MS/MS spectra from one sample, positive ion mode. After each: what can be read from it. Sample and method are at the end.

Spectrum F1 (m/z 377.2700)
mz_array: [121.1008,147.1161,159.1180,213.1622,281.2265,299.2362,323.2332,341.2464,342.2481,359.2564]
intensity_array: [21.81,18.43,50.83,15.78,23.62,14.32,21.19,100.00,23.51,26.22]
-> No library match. No formula scored well. Fragments with one fitting formula: 121.1008 C9H13+. RT 5.0 min.

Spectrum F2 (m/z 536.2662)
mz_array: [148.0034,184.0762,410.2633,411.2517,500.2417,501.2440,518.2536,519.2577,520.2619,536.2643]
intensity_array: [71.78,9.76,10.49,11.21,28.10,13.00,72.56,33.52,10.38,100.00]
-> [M+Na]+ of C26H43NO7S; a weak lead is CC(CCC(=O)NCCS(=O)(=O)O)C1CCC2C3C(O)CC4CC(O)CCC4(C)C3CC(=O)C12C or something close to it. Estimated probability 0.60. RT 4.6 min.
Peak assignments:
536.2643 = C26H43NNaO7S+ precursor
518.2536 = C26H41NNaO6S+ (loss of H2O)
411.2517 = C24H36NaO4+

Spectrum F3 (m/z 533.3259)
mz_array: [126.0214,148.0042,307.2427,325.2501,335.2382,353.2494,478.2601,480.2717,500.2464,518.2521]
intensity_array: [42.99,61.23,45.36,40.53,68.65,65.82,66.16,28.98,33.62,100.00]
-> Best ion formula, uncertain: C26H49N2O7S+. RT 4.6 min.

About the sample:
Source given for the study: food metagenome
Acquired on: maXis
Study design: Untargeted LC-MS/MS foodomics survey of many different foods (plants, meats, fish, teas, nuts) extracted with ethanol. Each sample is a different food item, so the design is a catalogue of food types rather than an intervention.
Setting: food
Material: adult mouse; meat
Extract: ethanol
Food type: Mouse
Method: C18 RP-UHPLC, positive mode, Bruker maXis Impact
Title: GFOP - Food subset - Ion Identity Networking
